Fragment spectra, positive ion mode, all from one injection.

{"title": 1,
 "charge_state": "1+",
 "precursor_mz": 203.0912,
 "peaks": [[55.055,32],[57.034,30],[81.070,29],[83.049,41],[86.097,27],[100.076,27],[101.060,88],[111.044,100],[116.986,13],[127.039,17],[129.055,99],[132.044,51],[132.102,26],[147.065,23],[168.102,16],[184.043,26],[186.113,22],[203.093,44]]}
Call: Mass differences fit C6H10O4 to 57.034. Small ions: 83.049 C5H7O+, 81.070 C6H9+, 57.034 C3H5O+, 55.055 C4H7+. Formula: undetermined. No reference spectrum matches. RT 0.8 min.

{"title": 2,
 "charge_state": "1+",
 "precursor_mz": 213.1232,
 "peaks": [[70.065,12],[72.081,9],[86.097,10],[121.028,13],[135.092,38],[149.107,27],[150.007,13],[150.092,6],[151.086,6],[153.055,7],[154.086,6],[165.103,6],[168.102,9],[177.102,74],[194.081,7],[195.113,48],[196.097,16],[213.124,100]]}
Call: Likely formula C10H16N2O3 ([M+H]+, ion C10H17N2O3+). This scan alone may not settle the call. Estimated probability 0.77. RT 0.9 min.
Assigned peaks: 213.124: C10H17N2O3+ (precursor) | 196.097: C10H14NO3+ (NH3 lost) | 195.113: C10H15N2O2+ (H2O lost) | 177.102: C10H13N2O+ (2 H2O lost) | 168.102: C9H14NO2+ (CH3NO lost) | 165.103: C9H13N2O+ (CH4O2 lost) | 154.086: C8H12NO2+ (C2H5NO lost) | 153.055: C8H9O3+ (C2H8N2 lost) | 151.086: C8H11N2O+ (C2H6O2 lost) | 150.092: C9H12NO+ (CH5NO2 lost) | 149.107: C9H13N2+ (CH2O2 + H2O lost) | 135.092: C8H11N2+ (C2H6O3 lost) | 121.028: C7H5O2+ (C3H12N2O lost) | 86.097: C5H12N+ | 72.081: C4H10N+ | 70.065: C4H8N+

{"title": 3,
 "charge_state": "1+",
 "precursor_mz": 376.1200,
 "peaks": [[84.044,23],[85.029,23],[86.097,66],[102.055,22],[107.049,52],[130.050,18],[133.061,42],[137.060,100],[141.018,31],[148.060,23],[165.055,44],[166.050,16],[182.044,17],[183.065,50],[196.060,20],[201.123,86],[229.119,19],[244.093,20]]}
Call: Small ions: 130.050 C5H8NO3+, 102.055 C4H8NO2+, 86.097 C5H12N+, 85.029 C4H5O2+, 84.044 C4H6NO+. Formula: undetermined. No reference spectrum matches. RT 0.9 min.

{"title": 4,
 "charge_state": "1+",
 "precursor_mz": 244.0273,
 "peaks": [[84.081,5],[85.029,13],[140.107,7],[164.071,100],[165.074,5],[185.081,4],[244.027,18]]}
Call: Mass differences fit SO3 to 164.071. Formula candidates: C9H10NO5S+, score 0.89. The first would be C9H9NO5S as [M+H]+. If C9H10NO5S+: main product ions: 164.071 C9H10NO2+, 85.029 C4H5O2+. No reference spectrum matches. RT 0.9 min.

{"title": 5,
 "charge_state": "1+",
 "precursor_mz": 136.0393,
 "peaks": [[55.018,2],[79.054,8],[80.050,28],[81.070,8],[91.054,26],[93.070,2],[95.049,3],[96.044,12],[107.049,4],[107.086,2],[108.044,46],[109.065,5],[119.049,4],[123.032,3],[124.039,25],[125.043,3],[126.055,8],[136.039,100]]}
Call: [M+H-H2O]+ of C7H7NO3; best candidate, uncertain: 5-Aminosalicylic acid, Nc1ccc(O)c(C(=O)O)c1. Likely class: Benzene and substituted derivatives. Estimated probability 0.62. RT 0.9 min.
Assigned peaks: 136.039: C7H6NO2+ (precursor) | 108.044: C6H6NO+ (CO lost) | 80.050: C5H6N+ (C2O2 lost) | 55.018: C3H3O+ (C4H3NO lost)
Possible structures for C7H7NO3 [M+H-H2O]+ (probability): 0.62 5-Aminosalicylic acid, Nc1ccc(O)c(C(=O)O)c1 | 0.06 3-Hydroxyanthranilic acid, Nc1c(O)cccc1C(=O)O | 0.04 3-aminosalicylic acid, Nc1cccc(C(=O)O)c1O | 0.28 not listed

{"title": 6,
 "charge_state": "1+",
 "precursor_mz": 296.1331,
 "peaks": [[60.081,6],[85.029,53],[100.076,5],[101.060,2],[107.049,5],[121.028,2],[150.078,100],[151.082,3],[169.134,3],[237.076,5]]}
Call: Likely formula C12H17N5O4 ([M+H]+, ion C12H18N5O4+). Estimated probability 0.88. RT 0.9 min.
Assigned peaks: 150.078: C6H8N5+ | 107.049: C7H7O+ | 100.076: C5H10NO+ | 85.029: C4H5O2+ | 60.081: C3H10N+
Possible structures (probability): 0.13 N(6),2'-O-dimethyladenosine, CNc1ncnc2c1ncn2C1OC(CO)C(O)C1OC as [M+H]+ | 0.07 CNc1ncnc2c1ncn2C1OC(CO)C(OC)C1O as [M+H]+ | 0.03 COC1C(O)C(CO)OC1[n+]1cn(C)c2c(N)ncnc21 as [M]+ | 0.77 not listed

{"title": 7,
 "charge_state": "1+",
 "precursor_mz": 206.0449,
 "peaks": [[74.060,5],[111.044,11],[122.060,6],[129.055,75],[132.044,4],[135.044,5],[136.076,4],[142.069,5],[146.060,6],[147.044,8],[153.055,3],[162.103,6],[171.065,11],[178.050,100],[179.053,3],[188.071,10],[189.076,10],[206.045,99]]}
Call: Likely formula C10H7NO4 ([M+H]+, ion C10H8NO4+). RT 0.9 min.

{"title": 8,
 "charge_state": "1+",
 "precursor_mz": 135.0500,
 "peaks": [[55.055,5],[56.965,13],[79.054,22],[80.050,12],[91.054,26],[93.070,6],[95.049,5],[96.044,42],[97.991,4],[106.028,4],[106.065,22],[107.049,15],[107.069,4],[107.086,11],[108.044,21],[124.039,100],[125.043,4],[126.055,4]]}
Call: Formula: undetermined. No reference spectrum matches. RT 0.9 min.

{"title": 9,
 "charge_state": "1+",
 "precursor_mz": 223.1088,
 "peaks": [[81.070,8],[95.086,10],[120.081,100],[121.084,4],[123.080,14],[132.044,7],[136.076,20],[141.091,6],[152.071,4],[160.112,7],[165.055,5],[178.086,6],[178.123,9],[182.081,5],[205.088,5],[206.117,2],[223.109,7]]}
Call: Likely formula C11H14N2O3 ([M+H]+, ion C11H15N2O3+). This scan alone may not settle the call. Estimated probability 0.81. RT 0.9 min.
Assigned peaks: 223.109: C11H15N2O3+ (precursor) | 182.081: C9H12NO3+ (C2H3N lost) | 178.086: C10H12NO2+ (CH3NO lost) | 165.055: C9H9O3+ (C2H6N2 lost) | 141.091: C8H13O2+ (C3H2N2O lost) | 136.076: C8H10NO+ (C3H5NO2 lost) | 132.044: C8H6NO+ (C3H9NO2 lost) | 123.080: C8H11O+ | 120.081: C8H10N+ | 95.086: C7H11+ | 81.070: C6H9+

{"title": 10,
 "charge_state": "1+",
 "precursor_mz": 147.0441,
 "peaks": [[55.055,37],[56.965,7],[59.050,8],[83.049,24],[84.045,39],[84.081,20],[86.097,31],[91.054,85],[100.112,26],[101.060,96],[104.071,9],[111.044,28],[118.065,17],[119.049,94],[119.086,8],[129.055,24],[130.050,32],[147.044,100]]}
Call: Mass differences fit CO to 119.049. Small ions: 91.054 C7H7+, 84.081 C5H10N+, 84.045 C4H6NO+, 83.049 C5H7O+, 55.055 C4H7+. Formula: undetermined. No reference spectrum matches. RT 0.9 min.

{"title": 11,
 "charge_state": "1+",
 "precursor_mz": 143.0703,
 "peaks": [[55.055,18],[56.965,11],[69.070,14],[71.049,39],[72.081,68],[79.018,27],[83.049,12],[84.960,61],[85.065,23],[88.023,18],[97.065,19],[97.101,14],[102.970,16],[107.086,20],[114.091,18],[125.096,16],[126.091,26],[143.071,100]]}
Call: Best ion formula, uncertain: C7H11O3+. RT 0.9 min.

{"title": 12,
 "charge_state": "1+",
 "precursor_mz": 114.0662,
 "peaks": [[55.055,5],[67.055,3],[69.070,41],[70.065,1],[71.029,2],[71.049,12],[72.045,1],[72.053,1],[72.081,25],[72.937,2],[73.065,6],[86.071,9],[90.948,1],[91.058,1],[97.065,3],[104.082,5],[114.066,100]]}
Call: Best ion formula, uncertain: C4H8N3O+. This spectrum alone may not be enough to confirm it. RT 0.9 min.

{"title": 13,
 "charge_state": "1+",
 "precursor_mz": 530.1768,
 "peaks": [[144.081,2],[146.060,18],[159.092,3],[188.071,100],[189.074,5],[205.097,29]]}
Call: Formula candidates: C25H28N3O10+, score 0.08. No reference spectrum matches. RT 0.9 min.

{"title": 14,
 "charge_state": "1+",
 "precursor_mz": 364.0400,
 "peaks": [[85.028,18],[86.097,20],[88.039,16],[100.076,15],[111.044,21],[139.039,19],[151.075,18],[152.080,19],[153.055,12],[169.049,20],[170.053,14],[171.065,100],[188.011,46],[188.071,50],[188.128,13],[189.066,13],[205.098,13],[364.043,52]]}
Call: Small ions: 139.039 C7H7O3+, 111.044 C6H7O2+, 88.039 C3H6NO2+, 86.097 C5H12N+, 85.028 C4H5O2+. Formula candidates: C13H15N3NaO4S2+, score 0.08. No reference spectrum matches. RT 1.0 min.

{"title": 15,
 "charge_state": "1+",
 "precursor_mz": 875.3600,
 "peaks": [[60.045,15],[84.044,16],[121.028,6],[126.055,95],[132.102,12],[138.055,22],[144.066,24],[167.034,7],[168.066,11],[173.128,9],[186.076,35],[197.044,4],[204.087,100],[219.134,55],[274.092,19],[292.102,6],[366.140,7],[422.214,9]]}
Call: Best ion formula, uncertain: C34H59N4O22+. Estimated probability 0.68. RT 1.0 min.
Assigned peaks: 366.140: C14H24NO10+ | 292.102: C11H18NO8+ | 274.092: C11H16NO7+ | 219.134: C9H19N2O4+ | 204.087: C8H14NO5+ | 197.044: C9H9O5+ | 186.076: C8H12NO4+ | 173.128: C8H17N2O2+ | 168.066: C8H10NO3+ | 167.034: C8H7O4+ | 144.066: C6H10NO3+ | 138.055: C7H8NO2+ | 132.102: C6H14NO2+ | 126.055: C6H8NO2+ | 121.028: C7H5O2+ | 84.044: C4H6NO+ | 60.045: C2H6NO+

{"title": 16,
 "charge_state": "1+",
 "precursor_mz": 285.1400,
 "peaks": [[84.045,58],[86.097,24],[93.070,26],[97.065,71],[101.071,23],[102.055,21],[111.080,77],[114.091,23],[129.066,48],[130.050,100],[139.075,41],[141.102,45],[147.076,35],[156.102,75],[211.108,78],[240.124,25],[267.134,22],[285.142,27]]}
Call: Small ions: 156.102 C8H14NO2+, 147.076 C5H11N2O3+, 102.055 C4H8NO2+, 101.071 C4H9N2O+, 93.070 C7H9+, 86.097 C5H12N+, 84.045 C4H6NO+. Formula: undetermined. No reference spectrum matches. RT 1.0 min.

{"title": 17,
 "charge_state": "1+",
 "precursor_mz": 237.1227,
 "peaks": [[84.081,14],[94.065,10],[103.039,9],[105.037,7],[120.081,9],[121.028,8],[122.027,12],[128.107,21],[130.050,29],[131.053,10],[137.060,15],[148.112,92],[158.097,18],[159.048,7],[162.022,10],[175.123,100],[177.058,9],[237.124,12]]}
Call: Composition C12H17N2O3+; not identified further. Estimated probability 1.00. RT 1.0 min.
Assigned peaks: 237.124: C12H17N2O3+ (precursor) | 175.123: C11H15N2+ (CH2O3 lost) | 158.097: C11H12N+ (CH5NO3 lost) | 148.112: C10H14N+ (C2H3NO3 lost) | 137.060: C8H9O2+ | 130.050: C5H8NO3+ | 128.107: C7H14NO+ | 121.028: C7H5O2+ | 120.081: C8H10N+ | 103.039: C4H7O3+ | 94.065: C6H8N+ | 84.081: C5H10N+
Possible structures for C12H18N2O4 [M+H-H2O]+ (probability): 0.25 pyrraline, NC(CCCCn1c(C=O)ccc1CO)C(=O)O | 0.75 not listed

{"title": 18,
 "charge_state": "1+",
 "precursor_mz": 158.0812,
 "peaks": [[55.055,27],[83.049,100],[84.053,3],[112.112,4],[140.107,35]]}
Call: Composition C7H12NO3+; not identified further. This scan alone may not settle the call. Estimated probability 0.96. RT 1.0 min.
Assigned peaks: 83.049: C5H7O+ (C2H5NO2 lost) | 55.055: C4H7+

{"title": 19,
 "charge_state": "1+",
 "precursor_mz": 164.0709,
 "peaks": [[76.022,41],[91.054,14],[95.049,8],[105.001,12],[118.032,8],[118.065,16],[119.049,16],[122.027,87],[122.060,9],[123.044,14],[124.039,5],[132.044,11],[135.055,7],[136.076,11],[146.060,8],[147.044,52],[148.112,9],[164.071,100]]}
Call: Composition C9H10NO2+; not identified further. RT 1.0 min.

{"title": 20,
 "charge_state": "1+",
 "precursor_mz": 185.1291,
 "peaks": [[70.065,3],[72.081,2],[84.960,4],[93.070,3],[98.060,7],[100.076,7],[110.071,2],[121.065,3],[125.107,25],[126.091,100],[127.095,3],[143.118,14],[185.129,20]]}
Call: [M+H]+ of C9H16N2O2, probably N-[3-(2-oxopyrrolidin-1-yl)propyl]acetamide, CC(=O)NCCCN1CCCC1=O. Estimated probability 0.75. RT 1.0 min.
Assigned peaks: 185.129: C9H17N2O2+ (precursor) | 143.118: C7H15N2O+ (C2H2O lost) | 126.091: C7H12NO+ (C2H5NO lost) | 125.107: C7H13N2+ (C2H4O2 lost) | 100.076: C5H10NO+ (C4H7NO lost) | 98.060: C5H8NO+ (C4H9NO lost)
Possible structures for C9H16N2O2 [M+H]+ (probability): 0.75 N-[3-(2-oxopyrrolidin-1-yl)propyl]acetamide, CC(=O)NCCCN1CCCC1=O | 0.25 not listed

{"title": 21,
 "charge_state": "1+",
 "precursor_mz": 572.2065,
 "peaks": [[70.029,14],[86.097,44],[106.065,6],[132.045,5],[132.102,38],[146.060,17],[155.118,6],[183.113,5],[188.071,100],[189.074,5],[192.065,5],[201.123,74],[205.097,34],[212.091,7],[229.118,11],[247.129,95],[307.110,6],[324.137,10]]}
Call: Small ions: 155.118 C8H15N2O+, 106.065 C7H8N+, 86.097 C5H12N+, 70.029 C3H4NO+. Formula: undetermined. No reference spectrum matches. RT 1.0 min.

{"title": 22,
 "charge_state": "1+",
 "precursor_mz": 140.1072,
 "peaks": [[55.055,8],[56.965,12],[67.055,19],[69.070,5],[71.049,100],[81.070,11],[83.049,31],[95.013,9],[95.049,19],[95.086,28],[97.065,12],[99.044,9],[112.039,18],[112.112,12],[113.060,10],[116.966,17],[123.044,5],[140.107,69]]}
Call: Likely formula C8H13NO ([M+H]+, ion C8H14NO+). Estimated probability 0.72. RT 1.0 min.
Assigned peaks: 140.107: C8H14NO+ (precursor) | 112.112: C7H14N+ (CO lost) | 97.065: C6H9O+ (C2H5N lost) | 95.086: C7H11+ (CH3NO lost) | 95.049: C6H7O+ (C2H7N lost) | 83.049: C5H7O+ (C3H7N lost) | 81.070: C6H9+ (C2H5NO lost) | 71.049: C4H7O+ (C4H7N lost) | 69.070: C5H9+ (C3H5NO lost) | 67.055: C5H7+ (C3H7NO lost) | 55.055: C4H7+ (C4H7NO lost)

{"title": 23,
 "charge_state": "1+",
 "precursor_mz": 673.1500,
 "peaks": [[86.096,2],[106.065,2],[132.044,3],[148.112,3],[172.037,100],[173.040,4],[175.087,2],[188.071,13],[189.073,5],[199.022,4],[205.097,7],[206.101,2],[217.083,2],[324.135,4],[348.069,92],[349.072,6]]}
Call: Formula candidates: C28H30N2NaO16+, score 0.09. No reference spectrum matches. RT 1.0 min.

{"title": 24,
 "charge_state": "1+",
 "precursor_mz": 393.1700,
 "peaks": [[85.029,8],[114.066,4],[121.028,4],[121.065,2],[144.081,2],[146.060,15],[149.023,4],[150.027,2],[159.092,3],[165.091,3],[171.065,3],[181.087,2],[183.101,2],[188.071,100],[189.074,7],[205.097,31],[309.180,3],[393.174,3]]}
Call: Small ions: 85.029 C4H5O2+. Formula candidates: C16H29N2O7S+, score 0.16. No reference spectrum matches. RT 1.0 min.

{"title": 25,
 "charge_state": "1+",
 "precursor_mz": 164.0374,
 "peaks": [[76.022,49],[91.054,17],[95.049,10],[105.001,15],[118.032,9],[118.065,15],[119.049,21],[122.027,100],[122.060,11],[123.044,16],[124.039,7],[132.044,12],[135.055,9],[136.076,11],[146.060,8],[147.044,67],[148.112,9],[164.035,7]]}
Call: Tentatively N-acetyl-l-cysteine, CC(=O)NC(CS)C(=O)O or a related isomer (C5H9NO3S, [M+H]+). RT 1.0 min.

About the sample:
Sample origin: Homo sapiens
MS platform: Q Exactive
Material: urine
Extract: methanol
Clinical group: healthy
Method: C18 positive ESI, Q Exactive
Study: Amerindians UrbanizationGradient
Tags: feces, urine, skin, urban
Repository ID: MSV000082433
